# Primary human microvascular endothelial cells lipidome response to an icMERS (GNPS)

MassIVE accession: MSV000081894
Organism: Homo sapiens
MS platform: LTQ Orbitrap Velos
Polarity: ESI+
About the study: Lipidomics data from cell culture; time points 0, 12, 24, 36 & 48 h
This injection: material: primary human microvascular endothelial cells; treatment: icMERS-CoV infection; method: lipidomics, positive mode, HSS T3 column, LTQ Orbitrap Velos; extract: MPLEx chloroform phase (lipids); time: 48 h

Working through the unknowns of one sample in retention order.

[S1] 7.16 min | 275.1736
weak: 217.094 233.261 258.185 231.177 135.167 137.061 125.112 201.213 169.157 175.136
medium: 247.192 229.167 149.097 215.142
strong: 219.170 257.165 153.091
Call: Ion formula probably C16H23N2O2+. A better scan would help confirm this.

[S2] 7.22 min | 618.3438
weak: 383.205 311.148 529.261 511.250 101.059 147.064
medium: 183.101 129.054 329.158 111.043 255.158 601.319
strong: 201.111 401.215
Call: Likely (AA-BD)3 cyclic, O=C1CCCCC(=O)OCCCCOC(=O)CCCCC(=O)OCCCCOC(=O)CCCCC(=O)OCCCCO1 (C30H48O12, [M+NH4]+). Likely class: Carboxylic acids and derivatives. Confidence 0.82.
Candidates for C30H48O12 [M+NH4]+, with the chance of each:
(AA-BD)3 cyclic, O=C1CCCCC(=O)OCCCCOC(=O)CCCCC(=O)OCCCCOC(=O)CCCCC(=O)OCCCCO1, p=82%
none of these, p=18%
Peaks:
101.059 C5H9O2+
111.043 C6H7O2+
129.054 C6H9O3+
183.101 C10H15O3+
201.111 C10H17O4+
255.158 C14H23O4+
311.148 C16H23O6+
329.158 C16H25O7+
383.205 C20H31O7+
401.215 C20H33O8+
529.261 C26H41O11+
601.319 C30H49O12+

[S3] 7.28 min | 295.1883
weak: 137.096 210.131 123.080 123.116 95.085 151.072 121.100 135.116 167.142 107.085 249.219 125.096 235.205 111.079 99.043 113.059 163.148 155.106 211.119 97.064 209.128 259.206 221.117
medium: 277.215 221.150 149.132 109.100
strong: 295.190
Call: Ion formula C17H27O4+; adduct and structure open. Confidence 0.98.
Peaks:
95.085 C7H11+
97.064 C6H9O+
99.043 C5H7O2+
107.085 C8H11+
109.100 C8H13+
111.079 C7H11O+
113.059 C6H9O2+
121.100 C9H13+
123.080 C8H11O+
123.116 C9H15+
125.096 C8H13O+
135.116 C10H15+
137.096 C9H13O+
149.132 C11H17+
155.106 C9H15O2+
163.148 C12H19+
167.142 C11H19O+
221.117 C13H17O3+
295.190 C17H27O4+ precursor

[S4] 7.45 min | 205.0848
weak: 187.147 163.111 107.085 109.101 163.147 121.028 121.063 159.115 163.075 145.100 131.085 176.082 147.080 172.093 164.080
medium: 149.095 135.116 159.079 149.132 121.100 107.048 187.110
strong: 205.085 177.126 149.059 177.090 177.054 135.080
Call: Ion formula probably C12H13O3+. Confidence 0.62.
Candidates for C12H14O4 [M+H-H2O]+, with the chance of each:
4-(4-ethoxyphenyl)-4-oxobutanoic acid, CCOc1ccc(C(=O)CCC(=O)O)cc1, p=17%
none of these, p=83%
Peaks:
107.048 C7H7O+
107.085 C8H11+
121.028 C7H5O2+
121.063 C8H9O+
121.100 C9H13+
131.085 C10H11+
135.080 C9H11O+
147.080 C10H11O+
149.059 C9H9O2+
149.095 C10H13O+
159.079 C11H11O+
163.075 C10H11O2+
177.054 C10H9O3+
177.090 C11H13O2+
205.085 C12H13O3+ precursor

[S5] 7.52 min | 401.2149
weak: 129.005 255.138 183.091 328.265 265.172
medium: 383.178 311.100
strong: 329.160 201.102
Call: Ion formula C20H33O8+; adduct and structure open. A better scan would help confirm this. Much of the strong signal is not assigned to this ion.

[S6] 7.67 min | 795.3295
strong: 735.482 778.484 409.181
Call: Ion formula probably C44H52NaO12+. Much of the strong signal is not assigned to this ion.

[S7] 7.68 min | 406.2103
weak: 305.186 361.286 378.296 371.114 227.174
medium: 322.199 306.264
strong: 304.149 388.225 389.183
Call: Ion formula probably C24H28N3O3+. Much of the strong signal is not assigned to this ion.

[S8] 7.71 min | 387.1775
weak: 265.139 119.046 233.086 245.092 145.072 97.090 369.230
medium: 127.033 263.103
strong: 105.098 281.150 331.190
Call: Ion formula probably C22H27O6+. A better scan would help confirm this. Much of the strong signal is not assigned to this ion.

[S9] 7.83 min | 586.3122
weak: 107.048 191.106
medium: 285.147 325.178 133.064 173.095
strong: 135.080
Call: Tentatively CC(C)(c1ccc(O)cc1)c1ccc(OCC(O)COc2ccc(C(C)(C)c3ccc(OCC4CO4)cc3)cc2)cc1 (C36H40O6, [M+NH4]+). Likely class: Benzene and substituted derivatives. Confidence 0.54.
Candidates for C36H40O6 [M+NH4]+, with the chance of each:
CC(C)(c1ccc(O)cc1)c1ccc(OCC(O)COc2ccc(C(C)(C)c3ccc(OCC4CO4)cc3)cc2)cc1, p=54%
CC1(C)c2ccc(cc2)OCC(O)COc2ccc(cc2)C(C)(C)c2ccc(cc2)OCC(O)COc2ccc1cc2, p=12%
none of these, p=34%
Peaks:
107.048 C7H7O+
133.064 C9H9O+
135.080 C9H11O+
173.095 C12H13O+
191.106 C12H15O2+
285.147 C18H21O3+
325.178 C21H25O3+

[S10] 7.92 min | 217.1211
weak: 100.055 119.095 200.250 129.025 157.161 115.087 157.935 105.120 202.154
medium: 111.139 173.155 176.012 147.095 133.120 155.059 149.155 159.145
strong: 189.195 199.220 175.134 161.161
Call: Ion formula C14H17O2+; adduct and structure open. A better scan would help confirm this. Much of the strong signal is not assigned to this ion.

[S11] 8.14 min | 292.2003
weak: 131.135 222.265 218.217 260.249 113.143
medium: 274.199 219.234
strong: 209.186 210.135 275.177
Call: Ion formula C16H26N3O2+; adduct and structure open. A better scan would help confirm this.

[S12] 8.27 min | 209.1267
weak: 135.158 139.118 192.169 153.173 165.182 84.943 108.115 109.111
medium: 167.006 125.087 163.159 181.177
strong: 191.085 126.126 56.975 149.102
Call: Ion formula probably C11H17N2O2+. A better scan would help confirm this. Much of the strong signal is not assigned to this ion.

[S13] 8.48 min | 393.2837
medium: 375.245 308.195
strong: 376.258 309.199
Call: Ion formula probably C21H37N4O3+. Confidence 0.60.
Candidates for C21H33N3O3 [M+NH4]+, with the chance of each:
CC(C)(C)C(=O)Nc1cc(NC(=O)C(C)(C)C)cc(NC(=O)C(C)(C)C)c1, p=35%
N-[3,5-bis(3-methylbutanoylamino)phenyl]-3-methylbutanamide, CC(C)CC(=O)Nc1cc(NC(=O)CC(C)C)cc(NC(=O)CC(C)C)c1, p=18%
none of these, p=47%
Peaks:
308.195 C16H26N3O3+
376.258 C21H34N3O3+

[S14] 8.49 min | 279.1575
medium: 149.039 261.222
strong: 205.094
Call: Ion formula C16H23O4+; adduct and structure open. A better scan would help confirm this. Much of the strong signal is not assigned to this ion.

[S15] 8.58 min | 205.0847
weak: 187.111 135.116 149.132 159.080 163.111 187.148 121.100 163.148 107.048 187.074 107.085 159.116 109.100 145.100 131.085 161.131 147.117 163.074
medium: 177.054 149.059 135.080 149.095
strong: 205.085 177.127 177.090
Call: Ion formula probably C12H13O3+. Confidence 0.62.
Candidates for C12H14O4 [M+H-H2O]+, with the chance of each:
4-(4-ethoxyphenyl)-4-oxobutanoic acid, CCOc1ccc(C(=O)CCC(=O)O)cc1, p=17%
none of these, p=83%
Peaks:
107.048 C7H7O+
107.085 C8H11+
121.100 C9H13+
131.085 C10H11+
135.080 C9H11O+
149.059 C9H9O2+
149.095 C10H13O+
159.080 C11H11O+
163.074 C10H11O2+
177.054 C10H9O3+
177.090 C11H13O2+
187.074 C12H11O2+
205.085 C12H13O3+ precursor
